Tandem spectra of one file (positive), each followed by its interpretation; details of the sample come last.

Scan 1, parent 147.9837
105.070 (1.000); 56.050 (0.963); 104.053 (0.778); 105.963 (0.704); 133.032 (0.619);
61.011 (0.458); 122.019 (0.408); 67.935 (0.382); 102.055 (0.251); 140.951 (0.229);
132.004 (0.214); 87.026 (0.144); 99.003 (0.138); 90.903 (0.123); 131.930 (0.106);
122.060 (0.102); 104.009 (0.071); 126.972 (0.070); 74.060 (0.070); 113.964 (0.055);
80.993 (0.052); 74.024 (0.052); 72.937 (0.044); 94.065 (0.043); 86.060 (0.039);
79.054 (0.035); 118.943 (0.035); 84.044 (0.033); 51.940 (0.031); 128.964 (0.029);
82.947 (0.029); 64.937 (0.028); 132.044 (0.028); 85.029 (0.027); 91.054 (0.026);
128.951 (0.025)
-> Reads as inorganic or metal-containing ion. This scan alone may not settle the call. Confidence 0.75. Elutes at 388 s.

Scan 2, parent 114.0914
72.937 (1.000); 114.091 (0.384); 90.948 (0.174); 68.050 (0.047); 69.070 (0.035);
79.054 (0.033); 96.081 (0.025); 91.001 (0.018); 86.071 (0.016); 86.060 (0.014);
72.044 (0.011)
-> Tentative composition C6H12NO+. Some main peaks are unassigned, so the spectrum may be mixed. Elutes at 389 s.

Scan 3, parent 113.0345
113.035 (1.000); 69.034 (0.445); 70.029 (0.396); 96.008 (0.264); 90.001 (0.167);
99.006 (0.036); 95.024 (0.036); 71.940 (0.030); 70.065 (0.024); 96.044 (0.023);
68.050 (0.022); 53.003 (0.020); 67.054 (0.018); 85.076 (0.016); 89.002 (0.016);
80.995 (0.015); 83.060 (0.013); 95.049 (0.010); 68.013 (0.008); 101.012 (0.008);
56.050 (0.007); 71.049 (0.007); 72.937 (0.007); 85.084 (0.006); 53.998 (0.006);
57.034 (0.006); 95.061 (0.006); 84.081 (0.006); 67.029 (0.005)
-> The ion is C4H5N2O2+. Confidence 1.00. Elutes at 391 s.
Fragment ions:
113.035 precursor
96.008 C4H2NO2+ (loss of NH3)
95.024 C4H3N2O+ (loss of H2O)
70.029 C3H4NO+ (loss of HNCO)
53.003 C3HO+ (loss of CH4N2O)

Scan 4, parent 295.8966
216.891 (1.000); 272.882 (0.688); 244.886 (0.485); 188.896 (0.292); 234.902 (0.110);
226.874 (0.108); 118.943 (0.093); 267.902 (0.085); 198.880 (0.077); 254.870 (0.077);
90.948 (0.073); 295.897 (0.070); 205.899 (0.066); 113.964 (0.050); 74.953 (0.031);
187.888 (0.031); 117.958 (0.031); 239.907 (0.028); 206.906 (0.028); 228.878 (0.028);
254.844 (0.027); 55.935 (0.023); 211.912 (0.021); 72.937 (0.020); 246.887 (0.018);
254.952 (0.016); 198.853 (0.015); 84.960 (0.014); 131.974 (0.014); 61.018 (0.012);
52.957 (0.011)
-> Reads as inorganic or metal-containing ion. Confidence 0.80. Elutes at 389 s.

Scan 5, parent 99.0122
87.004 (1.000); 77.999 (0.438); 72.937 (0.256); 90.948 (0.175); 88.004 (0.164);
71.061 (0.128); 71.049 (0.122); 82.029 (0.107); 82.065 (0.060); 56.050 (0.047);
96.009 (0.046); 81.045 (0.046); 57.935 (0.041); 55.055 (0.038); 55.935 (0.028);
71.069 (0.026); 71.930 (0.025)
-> Formula: undetermined. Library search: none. Elutes at 384 s.

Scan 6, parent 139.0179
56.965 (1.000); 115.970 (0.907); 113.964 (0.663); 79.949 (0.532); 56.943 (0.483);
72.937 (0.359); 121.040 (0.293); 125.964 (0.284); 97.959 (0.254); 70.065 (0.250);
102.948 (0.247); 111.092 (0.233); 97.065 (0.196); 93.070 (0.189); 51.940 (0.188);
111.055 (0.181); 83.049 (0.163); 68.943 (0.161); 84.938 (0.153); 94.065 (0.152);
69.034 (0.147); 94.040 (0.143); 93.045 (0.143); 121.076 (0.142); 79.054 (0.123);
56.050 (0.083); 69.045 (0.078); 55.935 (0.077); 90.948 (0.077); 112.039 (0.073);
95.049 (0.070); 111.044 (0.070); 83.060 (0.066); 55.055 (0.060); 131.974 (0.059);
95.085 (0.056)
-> Reads as inorganic or metal-containing ion. This scan alone may not settle the call. Confidence 0.78. Elutes at 391 s.

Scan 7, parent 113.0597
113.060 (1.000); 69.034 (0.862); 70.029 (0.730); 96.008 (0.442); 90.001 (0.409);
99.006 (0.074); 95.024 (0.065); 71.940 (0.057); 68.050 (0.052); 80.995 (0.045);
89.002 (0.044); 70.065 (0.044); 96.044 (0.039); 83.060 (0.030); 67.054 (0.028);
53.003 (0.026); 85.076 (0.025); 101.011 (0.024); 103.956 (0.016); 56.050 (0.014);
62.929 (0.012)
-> The ion is C6H9O2+. Elutes at 385 s.

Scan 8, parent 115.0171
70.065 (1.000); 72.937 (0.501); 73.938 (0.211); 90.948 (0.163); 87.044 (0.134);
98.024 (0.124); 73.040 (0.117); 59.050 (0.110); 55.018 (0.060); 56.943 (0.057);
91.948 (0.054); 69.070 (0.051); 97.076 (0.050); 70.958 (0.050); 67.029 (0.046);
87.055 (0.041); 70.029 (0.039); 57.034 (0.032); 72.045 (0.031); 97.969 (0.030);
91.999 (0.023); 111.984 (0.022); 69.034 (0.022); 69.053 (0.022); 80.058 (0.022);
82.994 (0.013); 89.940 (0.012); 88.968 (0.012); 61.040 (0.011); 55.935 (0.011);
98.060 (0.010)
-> Formula: undetermined. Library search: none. Elutes at 387 s.

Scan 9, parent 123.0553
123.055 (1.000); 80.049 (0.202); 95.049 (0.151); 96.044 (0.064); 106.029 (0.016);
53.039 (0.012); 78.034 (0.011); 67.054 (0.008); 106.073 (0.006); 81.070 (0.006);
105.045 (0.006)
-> Tentatively Nicotinamide, NC(=O)c1cccnc1 or a related isomer (C6H6N2O, [M+H]+). Class: Pyridines and derivatives. Confidence 0.67. Elutes at 389 s.
Fragment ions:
123.055 precursor
106.029 C6H4NO+ (loss of NH3)
96.044 C5H6NO+ (loss of HCN)
80.049 C5H6N+ (loss of HNCO)
78.034 C5H4N+ (loss of CH3NO)
53.039 C4H5+ (loss of C2H2N2O)
Ranked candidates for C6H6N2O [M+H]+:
Nicotinamide, NC(=O)c1cccnc1: 41%
not listed: 59%

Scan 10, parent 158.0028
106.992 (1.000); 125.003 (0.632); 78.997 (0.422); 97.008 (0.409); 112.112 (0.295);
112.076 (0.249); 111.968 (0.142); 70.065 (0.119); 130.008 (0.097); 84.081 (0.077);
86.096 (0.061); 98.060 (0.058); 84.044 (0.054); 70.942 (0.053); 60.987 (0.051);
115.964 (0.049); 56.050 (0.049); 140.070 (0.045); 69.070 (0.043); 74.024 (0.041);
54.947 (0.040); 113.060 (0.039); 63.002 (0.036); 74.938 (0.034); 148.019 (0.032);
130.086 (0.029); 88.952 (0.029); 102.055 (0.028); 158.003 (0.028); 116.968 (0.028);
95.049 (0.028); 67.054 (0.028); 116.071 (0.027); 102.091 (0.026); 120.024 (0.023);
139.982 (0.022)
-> Formula: undetermined. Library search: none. Elutes at 392 s.

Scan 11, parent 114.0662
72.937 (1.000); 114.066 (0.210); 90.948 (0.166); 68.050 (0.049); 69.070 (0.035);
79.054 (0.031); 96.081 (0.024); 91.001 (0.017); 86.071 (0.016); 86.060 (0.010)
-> Tentative composition C4H8N3O+. Some main peaks are unassigned, so the spectrum may be mixed. Elutes at 385 s.

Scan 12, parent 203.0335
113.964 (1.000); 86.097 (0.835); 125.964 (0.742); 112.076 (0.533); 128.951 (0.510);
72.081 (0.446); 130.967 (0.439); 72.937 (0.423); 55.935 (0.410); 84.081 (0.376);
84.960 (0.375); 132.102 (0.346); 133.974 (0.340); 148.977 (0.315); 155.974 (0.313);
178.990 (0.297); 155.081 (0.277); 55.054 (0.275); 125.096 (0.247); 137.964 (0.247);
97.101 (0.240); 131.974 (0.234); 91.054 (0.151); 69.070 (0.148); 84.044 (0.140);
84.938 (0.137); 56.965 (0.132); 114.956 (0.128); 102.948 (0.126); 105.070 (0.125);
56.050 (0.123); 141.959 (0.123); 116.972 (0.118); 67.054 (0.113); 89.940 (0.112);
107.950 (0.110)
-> By mass alone: 84.044 C4H6NO+, 67.054 C5H7+, 56.050 C3H6N+. Formula: undetermined. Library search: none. Elutes at 389 s.

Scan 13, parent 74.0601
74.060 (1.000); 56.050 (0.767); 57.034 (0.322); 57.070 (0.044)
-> [M+H]+ of C3H7NO; best candidate, uncertain: Aminoacetone, CC(=O)CN. Confidence 0.52. Elutes at 391 s.
Fragment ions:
74.060 precursor
57.034 C3H5O+ (loss of NH3)
56.050 C3H6N+ (loss of H2O)
Ranked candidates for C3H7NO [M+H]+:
Aminoacetone, CC(=O)CN: 52%
not listed: 48%

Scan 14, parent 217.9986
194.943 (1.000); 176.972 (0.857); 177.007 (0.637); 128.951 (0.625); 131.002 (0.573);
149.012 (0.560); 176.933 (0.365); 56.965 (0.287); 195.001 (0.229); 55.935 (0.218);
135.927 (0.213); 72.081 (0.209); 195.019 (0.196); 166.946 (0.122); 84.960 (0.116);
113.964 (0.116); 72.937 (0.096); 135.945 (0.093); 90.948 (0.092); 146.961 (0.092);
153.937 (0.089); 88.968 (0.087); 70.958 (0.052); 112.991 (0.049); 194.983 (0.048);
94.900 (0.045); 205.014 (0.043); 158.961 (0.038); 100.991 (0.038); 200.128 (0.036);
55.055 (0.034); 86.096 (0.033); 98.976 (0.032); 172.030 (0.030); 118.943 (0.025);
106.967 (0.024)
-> Probably not a sample metabolite as such: iron adduct ion, FeC5H10N2O4+. Confidence 0.93. Elutes at 389 s.

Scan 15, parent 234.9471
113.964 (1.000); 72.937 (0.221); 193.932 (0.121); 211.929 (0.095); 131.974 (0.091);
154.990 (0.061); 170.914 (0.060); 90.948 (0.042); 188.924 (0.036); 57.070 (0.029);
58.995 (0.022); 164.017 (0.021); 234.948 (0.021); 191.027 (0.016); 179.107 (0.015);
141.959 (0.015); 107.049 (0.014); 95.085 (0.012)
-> Reads as inorganic or metal-containing ion. Confidence 0.80. Elutes at 387 s.

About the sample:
Mass spectrometer: Q Exactive
Method: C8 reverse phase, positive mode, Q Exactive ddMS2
Run type: blank
Data set: Mice GIMap Small-Intestine Positive
